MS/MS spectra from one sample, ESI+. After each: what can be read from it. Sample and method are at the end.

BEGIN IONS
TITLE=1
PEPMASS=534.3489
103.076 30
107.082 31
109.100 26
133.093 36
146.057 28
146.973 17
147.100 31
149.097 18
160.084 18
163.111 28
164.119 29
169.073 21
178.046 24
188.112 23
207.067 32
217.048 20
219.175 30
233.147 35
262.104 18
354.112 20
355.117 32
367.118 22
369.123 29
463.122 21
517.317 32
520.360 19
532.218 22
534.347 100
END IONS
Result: Tentative composition C23H52NO12+. A better scan would help confirm this. RT 150 s.

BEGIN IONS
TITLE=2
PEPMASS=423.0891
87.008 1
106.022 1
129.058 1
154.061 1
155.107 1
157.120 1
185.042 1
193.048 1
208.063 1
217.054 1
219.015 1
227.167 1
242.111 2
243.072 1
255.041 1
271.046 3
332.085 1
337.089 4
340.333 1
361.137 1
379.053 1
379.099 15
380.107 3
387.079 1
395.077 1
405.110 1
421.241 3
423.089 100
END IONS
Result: Neutral losses: CO2 to 379.099, C3H2O3 to 337.089. Assigned ions: 379.099 C16H20NaO9+, 271.046 C11H11O8+. Tentative composition C17H20NaO11+. Confidence 0.58. RT 146 s.

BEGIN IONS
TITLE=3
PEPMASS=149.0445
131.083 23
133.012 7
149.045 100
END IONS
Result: Tentative composition C5H9O5+. A better scan would help confirm this. RT 145 s.

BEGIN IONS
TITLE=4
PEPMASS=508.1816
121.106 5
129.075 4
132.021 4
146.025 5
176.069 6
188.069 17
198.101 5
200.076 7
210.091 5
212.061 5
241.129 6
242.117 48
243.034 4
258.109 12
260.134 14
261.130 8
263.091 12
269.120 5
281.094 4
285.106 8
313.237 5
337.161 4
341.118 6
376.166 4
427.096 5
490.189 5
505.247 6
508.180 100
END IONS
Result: Ion C24H30NO11+, likely [M+H]+ of C24H29NO11; structure open. A better scan would help confirm this. Confidence 0.86. RT 148 s.

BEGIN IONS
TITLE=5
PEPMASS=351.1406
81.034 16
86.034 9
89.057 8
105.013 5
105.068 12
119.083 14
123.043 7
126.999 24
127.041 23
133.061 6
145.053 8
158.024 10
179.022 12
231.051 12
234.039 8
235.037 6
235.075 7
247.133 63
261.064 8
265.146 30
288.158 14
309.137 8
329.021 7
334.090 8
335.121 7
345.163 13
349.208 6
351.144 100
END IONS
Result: Tentative composition C16H24NaO7+. A better scan would help confirm this. RT 153 s.

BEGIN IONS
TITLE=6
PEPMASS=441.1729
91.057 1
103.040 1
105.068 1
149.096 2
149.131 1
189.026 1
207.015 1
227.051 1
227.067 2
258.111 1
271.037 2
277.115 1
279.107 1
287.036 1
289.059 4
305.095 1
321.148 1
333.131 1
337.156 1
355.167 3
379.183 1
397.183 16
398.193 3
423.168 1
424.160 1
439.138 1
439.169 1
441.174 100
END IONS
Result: Neutral losses: CO2 to 397.183. Tentative composition C19H30NaO10+. A better scan would help confirm this. Confidence 0.79. RT 155 s.

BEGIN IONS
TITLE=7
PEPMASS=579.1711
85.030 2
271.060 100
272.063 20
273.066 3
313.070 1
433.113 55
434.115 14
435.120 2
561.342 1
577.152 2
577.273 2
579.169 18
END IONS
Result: Neutral losses: C6H10O4 to 433.113. Fragment formulas: 433.113 C21H21O10+, 271.060 C15H11O5+. Tentatively Isorhoifolin, CC1OC(OCC2OC(Oc3cc(O)c4c(=O)cc(-c5ccc(O)cc5)oc4c3)C(O)C(O)C2O)C(O)C(O)C1O or a related isomer (C27H30O14, [M+H]+). Confidence 0.68. RT 155 s.
Structure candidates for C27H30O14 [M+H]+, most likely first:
- Isorhoifolin, CC1OC(OCC2OC(Oc3cc(O)c4c(=O)cc(-c5ccc(O)cc5)oc4c3)C(O)C(O)C2O)C(O)C(O)C1O (68%)
- not listed (32%)

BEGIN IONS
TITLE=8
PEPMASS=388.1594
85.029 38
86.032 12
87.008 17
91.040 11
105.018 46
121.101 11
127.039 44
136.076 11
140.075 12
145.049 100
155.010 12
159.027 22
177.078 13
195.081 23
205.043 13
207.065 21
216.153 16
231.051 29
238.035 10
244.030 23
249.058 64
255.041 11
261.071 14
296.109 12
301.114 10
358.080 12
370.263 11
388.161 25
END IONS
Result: Ion C17H26NO9+, likely [M+NH4]+ of C17H22O9; structure open. Class: Organooxygen compounds. A better scan would help confirm this. Confidence 0.92. RT 155 s.
Structure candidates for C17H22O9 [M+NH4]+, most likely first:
- O=C(O)CC(=O)OCC1OC(OCCc2ccccc2)C(O)C(O)C1O (in silico) (17%)
- not listed (83%)

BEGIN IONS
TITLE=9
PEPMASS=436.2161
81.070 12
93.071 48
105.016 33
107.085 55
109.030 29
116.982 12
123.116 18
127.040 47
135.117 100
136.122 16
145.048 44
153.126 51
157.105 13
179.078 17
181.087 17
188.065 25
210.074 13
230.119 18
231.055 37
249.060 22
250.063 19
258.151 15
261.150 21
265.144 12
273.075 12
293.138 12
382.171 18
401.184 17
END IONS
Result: Peaks explained: 153.126 C10H17O+, 135.117 C10H15+, 107.085 C8H11+. Ion C19H34NO10+, likely [M+NH4]+ of C19H30O10; structure open. Confidence 0.76. RT 153 s.

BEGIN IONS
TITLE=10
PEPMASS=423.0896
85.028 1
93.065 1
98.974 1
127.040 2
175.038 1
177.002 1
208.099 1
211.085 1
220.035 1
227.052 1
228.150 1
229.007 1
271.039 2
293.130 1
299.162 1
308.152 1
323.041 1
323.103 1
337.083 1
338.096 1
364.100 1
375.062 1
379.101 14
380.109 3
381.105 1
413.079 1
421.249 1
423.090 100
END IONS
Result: Neutral losses: CO2 to 379.101. Fragment formulas: 379.101 C16H20NaO9+, 271.039 C9H12NaO8+. Ion C17H20NaO11+, likely [M+Na]+ of C17H20O11; structure open. Confidence 0.77. RT 147 s.

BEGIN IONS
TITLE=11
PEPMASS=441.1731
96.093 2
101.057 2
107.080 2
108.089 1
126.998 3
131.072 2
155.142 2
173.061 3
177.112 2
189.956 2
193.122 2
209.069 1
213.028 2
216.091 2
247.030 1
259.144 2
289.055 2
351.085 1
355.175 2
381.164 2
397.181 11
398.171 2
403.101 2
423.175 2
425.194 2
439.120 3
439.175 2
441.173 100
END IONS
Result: Neutral losses: CO2 to 397.181, C3H2O3 to 355.175. Tentative composition C19H30NaO10+. A better scan would help confirm this. RT 153 s.

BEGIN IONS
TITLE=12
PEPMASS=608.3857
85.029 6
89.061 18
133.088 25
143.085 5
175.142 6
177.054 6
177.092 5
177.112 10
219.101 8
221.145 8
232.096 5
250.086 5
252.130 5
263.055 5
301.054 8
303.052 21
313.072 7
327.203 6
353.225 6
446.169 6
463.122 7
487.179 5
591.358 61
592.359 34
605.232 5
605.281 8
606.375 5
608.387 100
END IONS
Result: Neutral losses: NH3 to 591.358. Tentative composition C26H58NO14+. A better scan would help confirm this. Confidence 0.79. RT 151 s.

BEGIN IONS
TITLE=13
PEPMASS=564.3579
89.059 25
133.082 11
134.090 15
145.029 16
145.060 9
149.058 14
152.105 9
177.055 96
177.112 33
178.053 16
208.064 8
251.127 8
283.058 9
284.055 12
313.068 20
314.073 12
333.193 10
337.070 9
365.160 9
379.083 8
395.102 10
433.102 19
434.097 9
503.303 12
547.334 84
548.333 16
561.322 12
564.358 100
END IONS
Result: Tentatively dodecaethylene glycol, OCCOCCOCCOCCOCCOCCOCCOCCOCCOCCOCCOCCO or a related isomer (C24H50O13, [M+NH4]+). Confidence 0.58. RT 144 s.
Structure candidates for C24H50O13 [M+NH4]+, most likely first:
- dodecaethylene glycol, OCCOCCOCCOCCOCCOCCOCCOCCOCCOCCOCCOCCO (43%)
- not listed (57%)

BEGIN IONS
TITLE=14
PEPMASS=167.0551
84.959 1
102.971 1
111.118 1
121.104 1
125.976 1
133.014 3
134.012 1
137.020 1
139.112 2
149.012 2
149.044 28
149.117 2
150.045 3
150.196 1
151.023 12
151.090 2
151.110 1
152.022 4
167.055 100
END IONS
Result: Neutral losses: H2O to 149.044. Ion C5H11O6+, likely [M+H]+ of C5H10O6; structure open. A better scan would help confirm this. Confidence 0.78. RT 144 s.
Structure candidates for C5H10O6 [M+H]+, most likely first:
- Xylonic acid, O=C(O)C(O)C(O)C(O)CO (24%)
- Xylan,Birch, OC1OC(O)C(O)C(O)C1O (5%)
- not listed (71%)

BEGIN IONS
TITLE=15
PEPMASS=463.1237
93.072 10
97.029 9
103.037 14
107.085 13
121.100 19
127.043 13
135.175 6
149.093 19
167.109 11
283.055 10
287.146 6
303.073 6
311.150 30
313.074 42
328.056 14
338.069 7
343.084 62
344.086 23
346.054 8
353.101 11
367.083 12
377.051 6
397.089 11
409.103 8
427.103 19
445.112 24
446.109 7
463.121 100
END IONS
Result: Neutral losses: H2O to 445.112, 2 H2O to 427.103. Composition C22H23O11+; not identified further. Confidence 0.99. RT 146 s.

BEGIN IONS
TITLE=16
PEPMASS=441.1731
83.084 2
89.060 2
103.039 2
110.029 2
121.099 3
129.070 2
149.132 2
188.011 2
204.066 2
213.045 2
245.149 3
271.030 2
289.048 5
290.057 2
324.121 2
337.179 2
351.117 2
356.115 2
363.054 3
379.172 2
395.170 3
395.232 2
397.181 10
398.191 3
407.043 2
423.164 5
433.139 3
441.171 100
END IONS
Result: Neutral losses: H2O to 423.164, CO2 to 397.181, CH2O2 to 395.170. Fragment formulas: 423.164 C19H28NaO9+, 397.181 C18H30NaO8+. Tentative composition C19H30NaO10+. Confidence 0.59. RT 152 s.

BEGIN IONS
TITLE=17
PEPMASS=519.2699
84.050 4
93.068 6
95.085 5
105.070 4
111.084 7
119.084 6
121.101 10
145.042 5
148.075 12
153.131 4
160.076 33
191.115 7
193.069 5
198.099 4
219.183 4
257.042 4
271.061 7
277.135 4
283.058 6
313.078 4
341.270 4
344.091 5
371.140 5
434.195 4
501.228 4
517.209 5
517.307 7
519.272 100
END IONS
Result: Ion C27H39N2O8+, likely [M+H]+ of C27H38N2O8; structure open. A better scan would help confirm this. Confidence 0.72. RT 154 s.

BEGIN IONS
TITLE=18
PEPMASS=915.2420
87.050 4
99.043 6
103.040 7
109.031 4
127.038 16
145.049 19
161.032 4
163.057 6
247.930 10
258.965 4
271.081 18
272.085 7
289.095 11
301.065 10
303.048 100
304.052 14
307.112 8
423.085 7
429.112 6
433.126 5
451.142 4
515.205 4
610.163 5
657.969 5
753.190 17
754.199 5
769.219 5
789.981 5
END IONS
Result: Neutral losses: C6H10O5 to 753.190. Assigned ions: 303.048 C15H11O7+, 271.081 C12H15O7+, 145.049 C6H9O4+, 127.038 C6H7O3+. Ion C39H47O25+, likely [M+H]+ of C39H46O25; structure open. Confidence 0.85. RT 147 s.

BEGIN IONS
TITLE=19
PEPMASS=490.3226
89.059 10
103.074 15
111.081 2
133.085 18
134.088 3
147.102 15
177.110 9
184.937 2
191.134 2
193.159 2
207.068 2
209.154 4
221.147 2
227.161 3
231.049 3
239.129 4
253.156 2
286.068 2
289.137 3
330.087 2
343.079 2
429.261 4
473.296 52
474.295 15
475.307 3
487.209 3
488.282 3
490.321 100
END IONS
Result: Neutral losses: NH3 to 473.296. [M+NH4]+ of C21H44O11; best candidate, uncertain: COCCOCCOCCOCCOCCOCCOCCOCCOCCOCCO. Confidence 0.62. RT 151 s.
Structure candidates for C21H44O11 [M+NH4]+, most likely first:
- COCCOCCOCCOCCOCCOCCOCCOCCOCCOCCO (62%)
- not listed (38%)

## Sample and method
Source: Citrus sinensis
Mass spectrometer: maXis 4G
Extract: ethanol (100%)
Material: leaf
Study: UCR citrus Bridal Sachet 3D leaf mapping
